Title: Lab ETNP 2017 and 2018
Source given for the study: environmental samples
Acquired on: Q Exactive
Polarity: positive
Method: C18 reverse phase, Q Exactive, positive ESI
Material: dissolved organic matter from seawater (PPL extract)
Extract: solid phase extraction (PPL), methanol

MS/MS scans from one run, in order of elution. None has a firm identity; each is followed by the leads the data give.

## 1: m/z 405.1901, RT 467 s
strong (>30%): 405.1892 [precursor]
medium (5-30%): 93.0701 [C7H9+] 95.0492 [C6H7O+] 95.0858 [C7H11+] 105.0696 [C8H9+] 107.0858 [C8H11+] 119.0861 [C9H11+] 121.1016 [C9H13+] 131.0858 [C10H11+] 133.1013 [C10H13+] 145.1015 157.1015 [C12H13+] 159.1171 [C12H15+] 161.0968 [C11H13O+] 173.0964 [C12H13O+] 185.1327 [C14H17+] 195.1172 [C15H15+] 281.1536 [C19H21O2+] 341.1755 [C21H25O4+ loss of CH2O2 + H2O] 369.2091 387.1744 387.2245
Call: Best ion formula, uncertain: C22H29O7+.

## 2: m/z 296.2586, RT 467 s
strong (>30%): 296.2589 [precursor]
medium (5-30%): 81.0701 [C6H9+] 83.0857 [C6H11+] 95.0856 [C7H11+] 109.1013 [C8H13+] 123.1167 [C9H15+] 233.1537 236.2374 [C16H30N+ loss of C2H4O2] 261.1485 279.1592
weak (<5%): 84.0445 97.1015 [C7H13+] 98.0964 102.0551 107.0855 [C8H11+] 111.1166 [C8H15+] 137.1326 [C10H17+] 214.1796 [C12H24NO2+ loss of C6H10] 233.1173 243.1381 278.1775 279.1235
Call: Best ion formula, uncertain: C18H34NO2+. This scan alone may not settle the call.

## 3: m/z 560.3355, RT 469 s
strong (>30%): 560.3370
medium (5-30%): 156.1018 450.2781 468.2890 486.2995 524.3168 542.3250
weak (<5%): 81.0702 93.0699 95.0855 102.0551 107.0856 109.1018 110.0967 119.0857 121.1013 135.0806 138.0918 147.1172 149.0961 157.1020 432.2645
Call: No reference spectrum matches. Candidate ion formulas, none certain: C28H51NO8P+ (score 0.68, explains 93%); C35H46NO5+ (score 0.32, explains 93%). The first would be C28H50NO8P as [M+H]+. Assuming C28H51NO8P+: main product ions: 542.3250 C28H49NO7P+, 486.2995 C25H45NO6P+, 468.2890 C25H43NO5P+, 450.2781 C25H41NO4P+, 157.1020 C12H13+, 156.1018 C8H14NO2+, 149.0961 C10H13O+, 147.1172 C11H15+, 138.0918 C8H12NO+, 135.0806 C9H11O+, 121.1013 C9H13+, 119.0857 C9H11+, 110.0967 C7H12N+, 109.1018 C8H13+, 107.0856 C8H11+, 102.0551 C4H8NO2+, 95.0855 C7H11+, 93.0699 C7H9+, 81.0702 C6H9+. Precursor loses H2O to 542.3250.

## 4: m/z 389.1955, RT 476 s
strong (>30%): 389.1948 [precursor]
medium (5-30%): 83.0493 [C5H7O+] 95.0856 [C7H11+] 105.0701 [C8H9+] 107.0855 [C8H11+] 109.1013 [C8H13+] 119.0856 [C9H11+] 121.1013 [C9H13+] 131.0857 [C10H11+] 133.1012 [C10H13+] 145.1016 159.1173 [C12H15+] 171.1170 [C13H15+] 183.1171 [C14H15+] 187.1122 [C13H15O+] 203.1076 [C13H15O2+] 243.1538 311.1638 [C20H23O3+ loss of C2H6O3] 325.1802 [C21H25O3+ loss of CH2O2 + H2O] 343.1924 353.1748 [C22H25O4+ loss of 2 H2O] 371.1837
Call: Likely formula C22H28O6 ([M+H]+, ion C22H29O6+).

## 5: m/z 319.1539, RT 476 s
strong (>30%): 171.1171 [C13H15+] 283.1696 301.1438 [C18H21O4+ loss of H2O] 301.1801 319.1531 [precursor]
medium (5-30%): 107.0855 [C8H11+] 119.0857 [C9H11+] 133.1012 [C10H13+] 145.1014 157.1012 [C12H13+] 159.1174 [C12H15+] 161.0965 [C11H13O+] 185.1326 [C14H17+] 213.1282 [C15H17O+] 223.1489 [C17H19+ loss of CH4O5] 227.1431 [C16H19O+ loss of C2H4O4] 241.1231 [C16H17O2+ loss of C2H6O3] 241.1588 [C17H21O+ loss of CH2O4] 245.1535 [C16H21O2+ loss of C2H2O3] 255.1751 273.1490 [C17H21O3+ loss of CH2O2] 273.1848
Call: The ion is C18H23O5+.

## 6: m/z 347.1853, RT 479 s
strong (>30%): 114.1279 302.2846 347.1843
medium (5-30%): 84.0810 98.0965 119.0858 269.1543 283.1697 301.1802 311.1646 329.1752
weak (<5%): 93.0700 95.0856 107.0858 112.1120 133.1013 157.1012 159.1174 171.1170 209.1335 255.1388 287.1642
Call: The ion is C20H27O5+. Some main peaks are unassigned, so the spectrum may be mixed.

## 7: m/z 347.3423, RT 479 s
strong (>30%): 114.1278 [C7H16N+] 302.2846 [C21H36N+ loss of C2H7N]
medium (5-30%): 84.0809 [C5H10N+] 283.1696 287.1644 301.1803 329.1749 347.3426 [precursor]
weak (<5%): 81.0701 [C6H9+] 93.0701 95.0857 [C7H11+] 98.0965 [C6H12N+] 105.0700 [C8H9+] 107.0856 [C8H11+] 119.0858 [C9H11+] 133.1015 145.1016 157.1014 [C12H13+] 159.1173 [C12H15+] 171.1169 269.1538 311.1639
Call: Likely formula C23H42N2 ([M+H]+, ion C23H43N2+).

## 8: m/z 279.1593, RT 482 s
strong (>30%): 219.0573 233.1539 [C15H21O2+ loss of CH2O2] 261.1490 [C16H21O3+ loss of H2O] 279.1588 [precursor]
medium (5-30%): 95.0856 [C7H11+] 107.0855 [C8H11+] 114.1278 119.0857 [C9H11+] 121.1012 [C9H13+] 133.1014 [C10H13+] 145.1013 147.1173 [C11H15+] 149.0236 [C8H5O3+] 159.0807 [C11H11O+] 159.1171 [C12H15+] 173.0964 [C12H13O+] 173.1328 [C13H17+] 187.1484 [C14H19+ loss of C2H4O4] 201.1275 [C14H17O+ loss of C2H6O3] 215.1429 [C15H19O+ loss of CH2O2 + H2O] 219.1379 [C14H19O2+ loss of C2H4O2] 243.1383 [C16H19O2+ loss of 2 H2O]
Call: Likely formula C16H22O4 ([M+H]+, ion C16H23O4+).

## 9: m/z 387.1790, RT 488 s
strong (>30%): 387.1784 [precursor]
medium (5-30%): 81.0702 [C6H9+] 93.0701 [C7H9+] 95.0857 [C7H11+] 107.0855 [C8H11+] 119.0858 [C9H11+] 121.1014 [C9H13+] 135.0803 [C9H11O+] 145.1012 149.0962 [C10H13O+] 157.1015 [C12H13+] 159.1165 [C12H15+] 161.0968 [C11H13O+] 171.1172 [C13H15+] 183.1170 [C14H15+] 197.1326 [C15H17+] 209.1326 [C16H17+] 295.1696 [C20H23O2+ loss of C2H4O4] 341.2117 343.1892 369.1704 [C22H25O5+ loss of H2O] 369.2062
Call: Best ion formula, uncertain: C22H27O6+. This scan alone may not settle the call.

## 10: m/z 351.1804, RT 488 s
strong (>30%): 93.0701 [C7H9+] 95.0857 [C7H11+] 105.0700 [C8H9+] 107.0857 [C8H11+] 119.0856 [C9H11+] 121.1011 [C9H13+] 133.1015 [C10H13+] 145.1013 147.1175 [C11H15+] 157.1012 [C12H13+] 161.0963 [C11H13O+] 171.1174 [C13H15+] 227.1439 [C16H19O+] 245.1541 [C16H21O2+] 287.1648 [C18H23O3+ loss of CH2O2 + H2O] 287.2007 305.1758 [C18H25O4+ loss of CH2O2] 315.1587 [C19H23O4+ loss of 2 H2O] 315.1957 333.1696 [C19H25O5+ loss of H2O] 333.2067 351.1801 [precursor]
Call: Likely formula C19H26O6 ([M+H]+, ion C19H27O6+).

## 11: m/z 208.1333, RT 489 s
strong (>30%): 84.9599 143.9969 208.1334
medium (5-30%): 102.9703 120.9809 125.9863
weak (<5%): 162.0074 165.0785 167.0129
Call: Best ion formula, uncertain: C12H18NO2+. Some main peaks are unassigned, so the spectrum may be mixed.

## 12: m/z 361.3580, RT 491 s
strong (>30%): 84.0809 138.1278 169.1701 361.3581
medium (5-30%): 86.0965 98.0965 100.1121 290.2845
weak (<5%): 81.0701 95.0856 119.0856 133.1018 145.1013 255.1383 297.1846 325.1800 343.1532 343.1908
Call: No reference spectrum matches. Candidate ion formulas, none certain: C24H45N2+ (score 0.64, explains 83%). Assuming C24H45N2+: peaks explained: 290.2845 C20H36N+, 169.1701 C10H21N2+, 138.1278 C9H16N+, 100.1121 C6H14N+, 98.0965 C6H12N+, 86.0965 C5H12N+, 84.0809 C5H10N+.

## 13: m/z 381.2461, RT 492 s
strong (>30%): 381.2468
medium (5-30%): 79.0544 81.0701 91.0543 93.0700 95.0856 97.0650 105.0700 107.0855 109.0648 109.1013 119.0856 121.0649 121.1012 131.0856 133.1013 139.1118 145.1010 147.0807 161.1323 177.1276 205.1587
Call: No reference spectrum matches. Candidate ion formulas, none certain: C22H37O3S+ (score 0.52, explains 100%). Assuming C22H37O3S+: main product ions: 205.1587 C14H21O+, 177.1276 C12H17O+, 161.1323 C12H17+, 147.0807 C10H11O+, 139.1118 C9H15O+, 133.1013 C10H13+, 131.0856 C10H11+, 121.1012 C9H13+, 121.0649 C8H9O+, 119.0856 C9H11+, 109.1013 C8H13+, 109.0648 C7H9O+, 107.0855 C8H11+, 105.0700 C8H9+, 97.0650 C6H9O+, 95.0856 C7H11+, 93.0700 C7H9+, 91.0543 C7H7+, 81.0701 C6H9+, 79.0544 C6H7+.

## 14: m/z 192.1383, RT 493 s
strong (>30%): 122.0602 [C7H8NO+ loss of C5H10] 136.0759 [C8H10NO+ loss of C4H8] 192.1384 [precursor]
medium (5-30%): 83.0857 [C6H11+] 109.0524 [C6H7NO+•] 110.0601 [C6H8NO+ loss of C6H10] 118.0653 [C8H8N+ loss of C4H10O] 123.0680 [C7H9NO+•] 126.0550 128.0194 150.0914 [C9H12NO+ loss of C3H6]
weak (<5%): 80.0496 [C5H6N+] 91.0543 [C7H7+] 104.0494 [C7H6N+ loss of C5H12O] 108.0445 [C6H6NO+ loss of C6H12] 117.0574 119.0494 [C8H7O+ loss of C4H11N] 132.0806 146.0298 148.0757
Call: Likely formula C12H17NO ([M+H]+, ion C12H18NO+).

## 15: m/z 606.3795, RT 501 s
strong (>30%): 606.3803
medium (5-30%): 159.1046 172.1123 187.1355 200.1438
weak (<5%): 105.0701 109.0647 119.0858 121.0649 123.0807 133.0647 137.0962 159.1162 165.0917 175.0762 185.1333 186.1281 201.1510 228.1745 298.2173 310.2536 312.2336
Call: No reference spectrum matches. Candidate ion formulas, none certain: C37H52NO6+ (score 0.67, explains 91%). Assuming C37H52NO6+: fragments: 312.2336 C21H30NO+, 310.2536 C22H32N+, 298.2173 C20H28NO+, 228.1745 C16H22N+, 200.1438 C14H18N+, 186.1281 C13H16N+, 185.1333 C14H17+, 175.0762 C11H11O2+, 172.1123 C12H14N+, 165.0917 C10H13O2+, 159.1162 C12H15+, 137.0962 C9H13O+, 133.0647 C9H9O+, 123.0807 C8H11O+, 121.0649 C8H9O+, 119.0858 C9H11+, 109.0647 C7H9O+, 105.0701 C8H9+.
